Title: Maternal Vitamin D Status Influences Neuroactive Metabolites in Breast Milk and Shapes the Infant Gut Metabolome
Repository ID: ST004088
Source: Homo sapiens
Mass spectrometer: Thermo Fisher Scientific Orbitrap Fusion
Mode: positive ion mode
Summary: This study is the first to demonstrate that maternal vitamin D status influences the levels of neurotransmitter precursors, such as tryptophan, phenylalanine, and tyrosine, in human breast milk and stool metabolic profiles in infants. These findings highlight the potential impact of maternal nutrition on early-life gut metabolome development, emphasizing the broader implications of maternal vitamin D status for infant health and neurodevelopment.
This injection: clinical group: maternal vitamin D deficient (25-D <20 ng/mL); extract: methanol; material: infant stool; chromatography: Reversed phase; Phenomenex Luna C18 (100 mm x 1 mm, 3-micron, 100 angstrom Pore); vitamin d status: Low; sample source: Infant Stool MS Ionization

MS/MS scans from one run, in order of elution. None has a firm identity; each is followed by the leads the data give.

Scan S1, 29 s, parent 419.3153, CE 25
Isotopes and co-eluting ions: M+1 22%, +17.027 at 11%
71.086:512[C5H11+] 80.069:43 85.101:425[C6H13+] 88.893:44 116.908:43 125.034:41 149.023:999[C8H5O3+] 150.027:60 167.034:62[C8H7O4+] 202.078:175
-> Likely formula C26H42O4 ([M+H]+, ion C26H43O4+). Likely class: Benzene and substituted derivatives.
Possible structures for C26H42O4 [M+H]+ (probability): 30% Diisononyl phthalate, CC(C)CCCCCCOC(=O)c1ccccc1C(=O)OCCCCCCC(C)C; 5% Bis(3,5,5-trimethylhexyl) phthalate, CC(CCOC(=O)c1ccccc1C(=O)OCCC(C)CC(C)(C)C)CC(C)(C)C; 3% bis(2,4-dimethylheptyl) benzene-1,2-dicarboxylate, CCCC(C)CC(C)COC(=O)c1ccccc1C(=O)OCC(C)CC(C)CCC; 62% none of these

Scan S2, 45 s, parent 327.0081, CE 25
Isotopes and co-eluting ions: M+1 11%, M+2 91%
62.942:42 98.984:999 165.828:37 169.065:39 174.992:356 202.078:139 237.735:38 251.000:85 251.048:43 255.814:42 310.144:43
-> Tentative composition C9H19Cl3O4P+.
Possible structures for C9H18Cl3O4P [M+H]+ (probability): 19% Tris(2-chloropropyl) phosphate, CC(Cl)COP(=O)(OCC(C)Cl)OCC(C)Cl; 17% Tris(1-chloro-2-propyl)phosphate, CC(CCl)OP(=O)(OC(C)CCl)OC(C)CCl; 6% bis(1-chloropropan-2-yl) 2-chloropropyl phosphate, CC(Cl)COP(=O)(OC(C)CCl)OC(C)CCl; 4% 1-chloropropan-2-yl bis(2-chloropropyl) phosphate, CC(Cl)COP(=O)(OCC(C)Cl)OC(C)CCl; 4% Tris(3-chloropropyl) phosphate, O=P(OCCCCl)(OCCCCl)OCCCCl; 50% none of these

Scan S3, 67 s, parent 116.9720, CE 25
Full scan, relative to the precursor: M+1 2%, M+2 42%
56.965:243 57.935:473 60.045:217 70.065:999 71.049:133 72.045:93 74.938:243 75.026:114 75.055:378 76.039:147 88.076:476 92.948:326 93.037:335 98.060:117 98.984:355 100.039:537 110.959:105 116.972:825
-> No formula scored well. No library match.

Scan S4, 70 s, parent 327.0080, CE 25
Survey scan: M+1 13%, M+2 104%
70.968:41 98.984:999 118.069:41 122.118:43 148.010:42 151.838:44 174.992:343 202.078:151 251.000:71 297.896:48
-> Tentative composition C9H19Cl3O4P+.
Possible structures for C9H18Cl3O4P [M+H]+ (probability): 19% Tris(2-chloropropyl) phosphate, CC(Cl)COP(=O)(OCC(C)Cl)OCC(C)Cl; 17% Tris(1-chloro-2-propyl)phosphate, CC(CCl)OP(=O)(OC(C)CCl)OC(C)CCl; 6% bis(1-chloropropan-2-yl) 2-chloropropyl phosphate, CC(Cl)COP(=O)(OC(C)CCl)OC(C)CCl; 4% 1-chloropropan-2-yl bis(2-chloropropyl) phosphate, CC(Cl)COP(=O)(OCC(C)Cl)OC(C)CCl; 4% Tris(3-chloropropyl) phosphate, O=P(OCCCCl)(OCCCCl)OCCCCl; 50% none of these

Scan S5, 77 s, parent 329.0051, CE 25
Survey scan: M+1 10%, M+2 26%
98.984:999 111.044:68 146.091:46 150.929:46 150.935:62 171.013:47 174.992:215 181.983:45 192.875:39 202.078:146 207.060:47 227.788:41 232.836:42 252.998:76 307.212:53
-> Tentative composition C9H19Cl3O4P+. What was isolated is the M+2 isotope of that ion.

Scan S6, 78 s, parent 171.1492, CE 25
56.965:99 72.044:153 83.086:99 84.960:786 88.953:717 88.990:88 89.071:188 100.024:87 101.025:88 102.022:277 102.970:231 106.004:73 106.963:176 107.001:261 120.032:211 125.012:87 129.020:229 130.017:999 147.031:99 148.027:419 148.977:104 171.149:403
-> Composition C9H19N2O+; not identified further. Another ion of the same compound would help confirm this. Some main peaks are unassigned, so the spectrum may be mixed. The spectrum may be mixed.

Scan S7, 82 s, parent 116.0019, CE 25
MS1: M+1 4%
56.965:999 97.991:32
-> Likely calcium adduct ion: CaC2H6NO2+.

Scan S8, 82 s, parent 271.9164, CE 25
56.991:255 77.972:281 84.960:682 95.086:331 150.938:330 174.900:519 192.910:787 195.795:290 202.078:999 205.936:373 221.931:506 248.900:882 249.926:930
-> Likely inorganic or metal-containing ion.

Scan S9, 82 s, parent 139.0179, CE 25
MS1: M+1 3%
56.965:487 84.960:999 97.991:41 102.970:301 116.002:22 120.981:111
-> Likely inorganic or metal-containing ion.

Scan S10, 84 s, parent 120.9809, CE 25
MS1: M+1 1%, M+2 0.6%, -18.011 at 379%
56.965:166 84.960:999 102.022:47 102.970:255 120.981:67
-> Likely inorganic or metal-containing ion.

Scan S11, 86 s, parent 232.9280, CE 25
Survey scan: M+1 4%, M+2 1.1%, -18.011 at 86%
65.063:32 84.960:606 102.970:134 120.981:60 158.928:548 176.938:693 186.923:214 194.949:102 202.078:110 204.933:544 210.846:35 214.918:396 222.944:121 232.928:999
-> Likely inorganic or metal-containing ion.

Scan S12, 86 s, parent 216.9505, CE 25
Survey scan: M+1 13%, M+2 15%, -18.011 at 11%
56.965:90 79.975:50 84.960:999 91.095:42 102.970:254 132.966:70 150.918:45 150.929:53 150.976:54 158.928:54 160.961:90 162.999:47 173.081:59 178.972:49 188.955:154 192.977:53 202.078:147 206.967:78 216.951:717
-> Likely inorganic or metal-containing ion.

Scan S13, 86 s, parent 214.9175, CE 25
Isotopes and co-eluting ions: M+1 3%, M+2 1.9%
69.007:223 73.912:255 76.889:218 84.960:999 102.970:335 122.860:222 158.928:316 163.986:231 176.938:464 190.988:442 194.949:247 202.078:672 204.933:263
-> Likely inorganic or metal-containing ion.

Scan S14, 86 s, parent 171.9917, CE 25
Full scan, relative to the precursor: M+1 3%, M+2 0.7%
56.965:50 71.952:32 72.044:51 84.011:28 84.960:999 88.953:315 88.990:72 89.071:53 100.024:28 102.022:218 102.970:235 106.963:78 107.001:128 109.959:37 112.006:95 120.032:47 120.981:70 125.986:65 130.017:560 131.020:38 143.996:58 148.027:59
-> No formula scored well. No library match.

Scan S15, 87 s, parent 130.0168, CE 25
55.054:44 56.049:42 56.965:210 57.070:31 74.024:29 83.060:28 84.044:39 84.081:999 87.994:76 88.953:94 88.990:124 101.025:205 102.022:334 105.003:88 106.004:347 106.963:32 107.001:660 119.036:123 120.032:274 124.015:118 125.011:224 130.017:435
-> Precursor loses CO to 102.022. No formula scored well. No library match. The spectrum may be mixed.

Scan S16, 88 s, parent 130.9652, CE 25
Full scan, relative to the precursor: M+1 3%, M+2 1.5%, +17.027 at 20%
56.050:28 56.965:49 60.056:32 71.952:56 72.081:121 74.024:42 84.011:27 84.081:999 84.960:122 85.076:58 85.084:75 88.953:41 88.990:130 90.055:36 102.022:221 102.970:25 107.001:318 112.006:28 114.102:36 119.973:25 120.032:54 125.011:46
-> Precursor loses CH2O2 to 84.960. No formula scored well. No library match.

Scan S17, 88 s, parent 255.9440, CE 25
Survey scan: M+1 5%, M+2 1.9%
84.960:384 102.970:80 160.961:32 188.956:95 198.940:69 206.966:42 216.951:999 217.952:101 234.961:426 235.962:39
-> Likely inorganic or metal-containing ion.

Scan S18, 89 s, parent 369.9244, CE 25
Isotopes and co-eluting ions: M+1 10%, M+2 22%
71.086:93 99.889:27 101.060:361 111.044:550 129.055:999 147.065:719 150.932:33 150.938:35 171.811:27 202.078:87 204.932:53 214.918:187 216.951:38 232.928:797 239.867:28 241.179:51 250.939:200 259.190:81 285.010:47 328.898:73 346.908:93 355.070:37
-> By mass alone: 129.055 C6H9O3+, 111.044 C6H7O2+, 101.060 C5H9O2+, 71.086 C5H11+. No formula scored well. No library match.

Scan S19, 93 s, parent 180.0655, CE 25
56.965:456 60.044:202[C2H6NO+] 72.044:332[C3H6NO+] 80.049:95[C5H6N+] 84.044:464[C4H6NO+ (C5H4O2 lost)] 84.960:397 85.028:159[C4H5O2+ (C5H5NO lost)] 95.060:219 97.991:190 98.060:121[C5H8NO+ (C4H2O2 lost)] 102.970:113 106.065:241[C7H8N+ (C2H2O3 lost)] 108.044:999[C6H6NO+ (C3H4O2 lost)] 116.002:125 126.055:97[C6H8NO2+ (C3H2O lost)] 134.060:382[C8H8NO+ (CH2O2 lost)] 137.082:571 143.996:106 144.065:192 152.070:709[C8H10NO2+ (CO lost)] 162.076:637 180.065:359[C9H10NO3+ (precursor)]
-> Tentative composition C9H10NO3+. The spectrum may be mixed.
Possible structures for C9H9NO3 [M+H]+ (probability): 34% Adrenochrome, CN1CC(O)C2=CC(=O)C(=O)C=C21; 3% 6-(1,3-dioxolan-2-yl)pyridine-3-carbaldehyde, O=Cc1ccc(C2OCCO2)nc1; 63% none of these

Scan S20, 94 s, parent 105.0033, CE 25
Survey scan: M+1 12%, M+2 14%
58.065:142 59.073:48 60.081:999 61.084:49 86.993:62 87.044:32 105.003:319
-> No formula scored well. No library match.

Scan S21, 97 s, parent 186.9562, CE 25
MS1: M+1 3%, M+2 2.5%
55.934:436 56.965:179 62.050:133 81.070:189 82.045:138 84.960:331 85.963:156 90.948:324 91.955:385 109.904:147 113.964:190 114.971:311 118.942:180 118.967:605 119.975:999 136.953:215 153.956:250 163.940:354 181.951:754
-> Likely inorganic or metal-containing ion.

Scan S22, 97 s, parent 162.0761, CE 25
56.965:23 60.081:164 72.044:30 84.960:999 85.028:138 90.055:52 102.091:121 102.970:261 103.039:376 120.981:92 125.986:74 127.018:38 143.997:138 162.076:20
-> Tentative composition C6H12NO4+. The spectrum may be mixed.
